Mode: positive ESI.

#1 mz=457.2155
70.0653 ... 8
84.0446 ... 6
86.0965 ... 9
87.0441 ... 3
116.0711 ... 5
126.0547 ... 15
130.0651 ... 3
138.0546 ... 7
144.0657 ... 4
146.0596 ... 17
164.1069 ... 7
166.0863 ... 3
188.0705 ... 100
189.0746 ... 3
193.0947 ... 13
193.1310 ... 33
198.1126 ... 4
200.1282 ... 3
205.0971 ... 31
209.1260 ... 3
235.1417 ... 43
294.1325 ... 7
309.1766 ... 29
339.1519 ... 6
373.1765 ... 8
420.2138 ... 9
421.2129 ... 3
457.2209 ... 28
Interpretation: Small ions: 164.1069 C10H14NO+, 126.0547 C6H8NO2+, 116.0711 C5H10NO2+, 86.0965 C5H12N+, 84.0446 C4H6NO+, 70.0653 C4H8N+. Retention time: 0.9 min.

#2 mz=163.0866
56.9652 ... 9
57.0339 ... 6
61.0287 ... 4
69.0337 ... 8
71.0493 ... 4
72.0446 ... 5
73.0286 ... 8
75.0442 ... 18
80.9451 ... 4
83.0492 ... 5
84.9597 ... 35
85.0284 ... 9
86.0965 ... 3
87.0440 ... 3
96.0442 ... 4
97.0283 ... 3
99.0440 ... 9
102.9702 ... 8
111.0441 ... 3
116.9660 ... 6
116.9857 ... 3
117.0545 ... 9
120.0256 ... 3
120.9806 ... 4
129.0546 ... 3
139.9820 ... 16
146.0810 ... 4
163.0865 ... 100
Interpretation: The ion is C9H11N2O+. This scan alone may not settle the call. Retention time: 0.9 min.

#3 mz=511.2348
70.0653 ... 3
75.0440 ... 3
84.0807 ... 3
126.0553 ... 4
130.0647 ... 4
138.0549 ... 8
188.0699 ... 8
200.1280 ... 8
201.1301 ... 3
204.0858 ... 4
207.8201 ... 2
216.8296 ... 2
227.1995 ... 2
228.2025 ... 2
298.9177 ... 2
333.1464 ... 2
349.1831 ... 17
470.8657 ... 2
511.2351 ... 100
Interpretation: Losses from the precursor: C6H10O5 to 349.1831. Small ions: 138.0549 C7H8NO2+, 130.0647 C9H8N+, 126.0553 C6H8NO2+, 84.0807 C5H10N+, 75.0440 C3H7O2+, 70.0653 C4H8N+. Possible markers: 130.0647 (indole methylene), 84.0807 (lysine or pipecolate immonium), 70.0653 (proline immonium). Retention time: 0.9 min.

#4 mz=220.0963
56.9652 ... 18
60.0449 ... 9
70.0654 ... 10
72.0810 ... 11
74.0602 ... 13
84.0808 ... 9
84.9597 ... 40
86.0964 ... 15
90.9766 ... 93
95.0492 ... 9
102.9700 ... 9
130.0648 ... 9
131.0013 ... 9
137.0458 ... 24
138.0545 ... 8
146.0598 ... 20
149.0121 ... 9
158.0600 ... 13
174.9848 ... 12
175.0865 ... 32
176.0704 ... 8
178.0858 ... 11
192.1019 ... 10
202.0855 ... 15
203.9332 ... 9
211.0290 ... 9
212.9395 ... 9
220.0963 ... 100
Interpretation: Ion formula probably C12H14NO3+. This scan alone may not settle the call. Retention time: 0.9 min.

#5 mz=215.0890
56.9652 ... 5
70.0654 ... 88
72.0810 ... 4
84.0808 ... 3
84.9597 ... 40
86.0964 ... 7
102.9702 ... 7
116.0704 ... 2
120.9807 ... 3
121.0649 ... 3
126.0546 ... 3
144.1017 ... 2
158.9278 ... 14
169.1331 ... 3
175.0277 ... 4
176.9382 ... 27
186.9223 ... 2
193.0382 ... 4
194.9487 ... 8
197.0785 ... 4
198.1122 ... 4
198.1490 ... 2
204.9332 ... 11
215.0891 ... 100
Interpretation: Reads as inorganic or metal-containing ion. This scan alone may not settle the call. Retention time: 0.9 min.

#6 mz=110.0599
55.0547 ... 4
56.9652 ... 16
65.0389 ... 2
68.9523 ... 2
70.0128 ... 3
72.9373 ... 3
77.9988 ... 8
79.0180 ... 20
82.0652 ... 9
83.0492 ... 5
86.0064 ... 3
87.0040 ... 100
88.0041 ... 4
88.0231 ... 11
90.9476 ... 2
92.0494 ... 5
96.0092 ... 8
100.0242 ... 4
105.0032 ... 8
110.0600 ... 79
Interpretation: Ion formula probably C6H8NO+. This scan alone may not settle the call. Some main peaks are unassigned, so the spectrum may be mixed. Retention time: 0.9 min.

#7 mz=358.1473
70.0653 ... 4 "C4H8N+"
72.0809 ... 4 "C4H10N+"
84.0809 ... 7 "C5H10N+"
86.0965 ... 11 "C5H12N+"
87.0440 ... 4 "C4H7O2+"
89.0597 ... 12 "C4H9O2+"
95.0491 ... 12 "C6H7O+"
103.0389 ... 12 "C4H7O3+"
133.0857 ... 7
150.0908 ... 3 "C9H12NO+"
154.0843 ... 5 "C6H13NNaO2+"
178.1224 ... 11 "C11H16NO+"
179.1177 ... 3
185.0421 ... 12 "C6H10NaO5+"
194.1173 ... 9 "C11H16NO2+"
195.1227 ... 4
196.0945 ... 9 "C8H15NNaO3+"
196.1327 ... 8 "C11H18NO2+"
212.1280 ... 3 "C11H18NO3+"
214.1438 ... 5 "C11H20NO3+"
238.1052 ... 6 "C10H17NNaO4+"
254.0993 ... 3 "C10H17NNaO5+"
297.1528 ... 3
305.1852 ... 12
309.1797 ... 4
313.0569 ... 4
340.2222 ... 3
358.1472 ... 100 "C14H25NNaO8+ precursor"
Interpretation: Ion C14H25NNaO8+, likely [M+Na]+ of C14H25NO8; structure open. Another ion of the same compound would help confirm this. Retention time: 0.9 min.

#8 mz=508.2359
75.0442 ... 2 "C3H7O2+"
84.0809 ... 2 "C5H10N+"
86.0964 ... 2 "C5H12N+"
89.0594 ... 7 "C4H9O2+"
90.0630 ... 2
95.0489 ... 2 "C6H7O+"
126.0548 ... 2 "C6H8NO2+"
133.0855 ... 3
144.9733 ... 1
148.1123 ... 13 "C10H14N+"
159.1130 ... 3
169.0967 ... 3
175.1232 ... 7
177.1123 ... 1
182.1169 ... 2 "C10H16NO2+"
188.0708 ... 3 "C11H10NO2+"
198.1118 ... 3 "C10H16NO3+"
200.1274 ... 15 "C10H18NO3+"
204.0874 ... 2 "C8H14NO5+"
211.1441 ... 7
216.1229 ... 5 "C10H18NO4+"
218.1374 ... 2
227.2004 ... 1
305.1565 ... 38 "C12H26NaO7+"
335.0912 ... 3
346.1870 ... 2 "C16H28NO7+"
412.0341 ... 2
508.2359 ... 100 "C20H39NNaO12+ precursor"
Interpretation: Ion formula probably C20H39NNaO12+. This scan alone may not settle the call. Retention time: 0.9 min.
Chance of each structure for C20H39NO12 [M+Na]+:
- CC(=O)NC1C(OCCOCCOCCOCCOCCOCCO)OC(CO)C(O)C1O (in silico), p=0.15
- something else, p=0.85

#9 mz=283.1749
55.0547 ... 3
57.0703 ... 7 "C4H9+"
69.0702 ... 7 "C5H9+"
71.0494 ... 4 "C4H7O+"
71.0858 ... 5 "C5H11+"
81.0700 ... 3
83.0857 ... 5 "C6H11+"
85.1013 ... 4
86.0965 ... 3
87.0441 ... 4
89.0597 ... 100 "C4H9O2+"
95.0855 ... 5 "C7H11+"
97.1012 ... 4 "C7H13+"
103.0389 ... 9 "C4H7O3+"
103.0753 ... 3
105.0699 ... 3
107.0854 ... 3
121.0646 ... 11 "C8H9O+"
121.1013 ... 3
133.0858 ... 41
135.1166 ... 5 "C10H15+"
149.1322 ... 3
177.1128 ... 7 "C8H17O4+"
221.1021 ... 3
239.1488 ... 6 "C10H23O6+"
247.2420 ... 3
261.0545 ... 3
266.1383 ... 18
Interpretation: Likely Hexaethylene glycol, OCCOCCOCCOCCOCCOCCO (C12H26O7, [M+H]+). Retention time: 0.9 min.
Chance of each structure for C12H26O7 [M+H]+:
- Hexaethylene glycol, OCCOCCOCCOCCOCCOCCO, p=0.78
- something else, p=0.22

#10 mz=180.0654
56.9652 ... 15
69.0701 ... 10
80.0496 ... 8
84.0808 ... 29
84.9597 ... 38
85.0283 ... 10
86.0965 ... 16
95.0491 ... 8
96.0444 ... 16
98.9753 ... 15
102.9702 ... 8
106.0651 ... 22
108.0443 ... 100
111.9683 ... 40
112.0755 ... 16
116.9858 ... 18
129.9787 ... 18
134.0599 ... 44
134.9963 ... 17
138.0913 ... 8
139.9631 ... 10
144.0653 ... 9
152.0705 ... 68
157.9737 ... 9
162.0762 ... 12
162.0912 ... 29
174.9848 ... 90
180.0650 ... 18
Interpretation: Ion formula probably C9H10NO3+. Retention time: 0.9 min.

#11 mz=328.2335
70.0654 ... 7
71.0495 ... 4 "C4H7O+"
72.0809 ... 7
73.0287 ... 6 "C3H5O2+"
84.0808 ... 5
86.0964 ... 10
87.0442 ... 9 "C4H7O2+"
89.0597 ... 100 "C4H9O2+"
90.0630 ... 6
103.0389 ... 42 "C4H7O3+"
103.0752 ... 4 "C5H11O2+"
118.0861 ... 5
120.0804 ... 10
132.0806 ... 6
133.0858 ... 59
148.1119 ... 21
149.1155 ... 4
166.0868 ... 6 "C9H12NO2+"
177.1121 ... 18 "C8H17O4+"
182.1653 ... 5
195.1223 ... 6 "C8H19O5+"
244.0966 ... 6
264.1218 ... 6
265.1272 ... 5
283.1743 ... 39 "C12H27O7+"
292.1174 ... 7
293.1209 ... 5
310.1280 ... 10
Interpretation: Ion formula probably C14H34NO7+. Class: Organooxygen compounds. Retention time: 0.9 min.

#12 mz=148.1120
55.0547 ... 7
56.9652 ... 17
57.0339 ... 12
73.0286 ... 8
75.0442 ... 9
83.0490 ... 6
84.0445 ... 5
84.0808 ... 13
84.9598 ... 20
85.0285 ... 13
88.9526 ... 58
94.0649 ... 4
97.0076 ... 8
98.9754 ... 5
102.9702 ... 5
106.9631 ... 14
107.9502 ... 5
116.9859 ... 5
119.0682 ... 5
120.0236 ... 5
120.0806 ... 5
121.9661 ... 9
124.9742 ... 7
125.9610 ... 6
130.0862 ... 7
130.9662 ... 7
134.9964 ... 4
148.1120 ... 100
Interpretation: Ion formula probably C10H14N+. Some main peaks are unassigned, so the spectrum may be mixed. Retention time: 1.0 min.

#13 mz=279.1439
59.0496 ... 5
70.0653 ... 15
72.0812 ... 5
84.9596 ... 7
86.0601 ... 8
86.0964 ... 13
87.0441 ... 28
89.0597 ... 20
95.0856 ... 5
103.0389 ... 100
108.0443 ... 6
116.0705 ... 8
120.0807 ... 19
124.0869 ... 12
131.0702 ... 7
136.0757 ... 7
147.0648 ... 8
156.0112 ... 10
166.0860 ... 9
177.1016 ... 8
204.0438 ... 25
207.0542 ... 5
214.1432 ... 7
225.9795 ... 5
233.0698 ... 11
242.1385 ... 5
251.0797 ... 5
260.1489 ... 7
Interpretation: Small ions: 136.0757 C8H10NO+, 131.0702 C6H11O3+, 124.0869 C6H10N3+, 120.0807 C8H10N+, 116.0705 C5H10NO2+, 108.0443 C6H6NO+, 103.0389 C4H7O3+, 95.0856 C7H11+, 89.0597 C4H9O2+, 87.0441 C4H7O2+, 86.0964 C5H12N+, 86.0601 C4H8NO+, 72.0812 C4H10N+, 70.0653 C4H8N+, 59.0496 C3H7O+. Possible markers: 120.0807 (phenylalanine immonium), 89.0597 (polyethylene glycol unit). Retention time: 1.0 min.

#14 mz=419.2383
70.0654 ... 4 "C4H8N+"
75.0443 ... 3
84.0807 ... 8 "C5H10N+"
86.0965 ... 13 "C5H12N+"
90.9766 ... 5
95.0492 ... 9 "C6H7O+"
110.0601 ... 4
111.0441 ... 5 "C6H7O2+"
126.0552 ... 2
126.0913 ... 6 "C7H12NO+"
128.1071 ... 12 "C7H14NO+"
130.0650 ... 2
138.0553 ... 2
145.1337 ... 9 "C7H17N2O+"
178.1222 ... 9 "C11H16NO+"
184.1568 ... 5
188.0708 ... 5 "C11H10NO2+"
237.1595 ... 100 "C13H21N2O2+"
238.1624 ... 7
255.1703 ... 8 "C13H23N2O3+"
261.0541 ... 4
262.0974 ... 7
272.1721 ... 6
273.1805 ... 11 "C13H25N2O4+"
290.0908 ... 6
383.2180 ... 25 "C19H31N2O6+"
401.2285 ... 47 "C19H33N2O7+"
402.2343 ... 4
Interpretation: Ion C19H35N2O8+, likely [M+H]+ of C19H34N2O8; structure open. Retention time: 1.0 min.

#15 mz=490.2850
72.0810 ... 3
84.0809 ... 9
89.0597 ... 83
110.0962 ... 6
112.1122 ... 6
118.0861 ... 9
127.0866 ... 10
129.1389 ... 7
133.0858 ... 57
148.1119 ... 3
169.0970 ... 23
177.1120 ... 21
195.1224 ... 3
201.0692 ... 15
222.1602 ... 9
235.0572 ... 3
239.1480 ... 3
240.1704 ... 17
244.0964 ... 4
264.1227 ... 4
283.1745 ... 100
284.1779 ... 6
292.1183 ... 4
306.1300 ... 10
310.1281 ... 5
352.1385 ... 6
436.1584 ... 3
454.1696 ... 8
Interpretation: Small ions: 169.0970 C8H13N2O2+, 129.1389 C7H17N2+, 127.0866 C6H11N2O+, 118.0861 C5H12NO2+, 112.1122 C7H14N+, 110.0962 C7H12N+, 89.0597 C4H9O2+, 84.0809 C5H10N+. Possible markers: 89.0597 (polyethylene glycol unit). Retention time: 1.0 min.

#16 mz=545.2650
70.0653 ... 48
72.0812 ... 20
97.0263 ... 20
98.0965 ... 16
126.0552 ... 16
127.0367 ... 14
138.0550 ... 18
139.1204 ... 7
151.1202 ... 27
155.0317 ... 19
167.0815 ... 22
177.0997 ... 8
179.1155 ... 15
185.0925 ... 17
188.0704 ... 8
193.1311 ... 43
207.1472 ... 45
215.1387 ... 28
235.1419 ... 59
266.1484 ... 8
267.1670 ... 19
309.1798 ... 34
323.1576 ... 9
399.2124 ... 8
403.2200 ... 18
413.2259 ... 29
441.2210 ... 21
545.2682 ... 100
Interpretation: Small ions: 167.0815 C8H11N2O2+, 138.0550 C7H8NO2+, 126.0552 C6H8NO2+, 98.0965 C6H12N+, 72.0812 C4H10N+, 70.0653 C4H8N+. Possible markers: 70.0653 (proline immonium). Retention time: 1.0 min.

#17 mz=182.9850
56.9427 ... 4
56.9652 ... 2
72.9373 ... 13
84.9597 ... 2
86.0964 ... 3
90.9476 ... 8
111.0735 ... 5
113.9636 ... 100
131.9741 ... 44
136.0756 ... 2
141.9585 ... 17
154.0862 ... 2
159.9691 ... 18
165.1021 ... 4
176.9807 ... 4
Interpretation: Reads as inorganic or metal-containing ion. Retention time: 1.0 min.

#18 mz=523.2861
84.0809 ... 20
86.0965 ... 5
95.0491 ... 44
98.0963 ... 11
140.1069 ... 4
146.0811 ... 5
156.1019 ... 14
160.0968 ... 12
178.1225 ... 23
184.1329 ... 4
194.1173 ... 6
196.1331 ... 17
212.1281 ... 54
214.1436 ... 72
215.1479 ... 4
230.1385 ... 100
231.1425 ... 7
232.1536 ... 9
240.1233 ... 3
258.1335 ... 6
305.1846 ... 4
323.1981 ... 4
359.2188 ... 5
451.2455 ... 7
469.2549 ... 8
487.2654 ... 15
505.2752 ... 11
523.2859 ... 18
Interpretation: Ranked ion formulas (unconfirmed): C23H43N2O11+, score 0.85. If right, neutral C23H42N2O11, [M+H]+. Assuming C23H43N2O11+: fragments: 505.2752 C23H41N2O10+, 487.2654 C23H39N2O9+, 469.2549 C23H37N2O8+, 451.2455 C23H35N2O7+, 359.2188 C17H31N2O6+, 258.1335 C12H20NO5+, 232.1536 C11H22NO4+, 230.1385 C11H20NO4+, 214.1436 C11H20NO3+, 212.1281 C11H18NO3+, 196.1331 C11H18NO2+, 194.1173 C11H16NO2+, 178.1225 C11H16NO+, 160.0968 C7H14NO3+, 156.1019 C8H14NO2+, 146.0811 C6H12NO3+, 98.0963 C6H12N+, 95.0491 C6H7O+, 86.0965 C5H12N+, 84.0809 C5H10N+. Losses from the precursor: H2O to 505.2752, 2 H2O to 487.2654. Retention time: 1.0 min.

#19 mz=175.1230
56.9652 ... 20
57.0339 ... 3
60.0560 ... 4
70.0654 ... 6 "C4H8N+"
72.0810 ... 3
84.9597 ... 55
86.0964 ... 3
87.0441 ... 5
97.0647 ... 3
98.9751 ... 3
102.9702 ... 12
106.9920 ... 3
116.0706 ... 4
120.0807 ... 4 "C8H10N+"
120.9806 ... 5
125.0024 ... 7
128.1069 ... 4
130.0653 ... 5 "C9H8N+"
144.0808 ... 4
146.9964 ... 2
147.0326 ... 10
148.1119 ... 100 "C10H14N+"
149.1159 ... 4
156.1019 ... 2
163.9625 ... 6
165.0073 ... 3
165.0434 ... 7
175.1228 ... 51 "C11H15N2+ precursor"
Interpretation: Ion formula probably C11H15N2+. Retention time: 1.0 min.
Chance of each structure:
- tocainide, Cc1cccc(C)c1NC(=O)C(C)N as [M+H-H2O]+, p=0.26
- Cc1[nH]c2c(c1C(C)C#N)CCC2 as [M+H]+, p=0.04
- something else, p=0.70

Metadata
Source: Homo sapiens
Acquired on: Q Exactive
Study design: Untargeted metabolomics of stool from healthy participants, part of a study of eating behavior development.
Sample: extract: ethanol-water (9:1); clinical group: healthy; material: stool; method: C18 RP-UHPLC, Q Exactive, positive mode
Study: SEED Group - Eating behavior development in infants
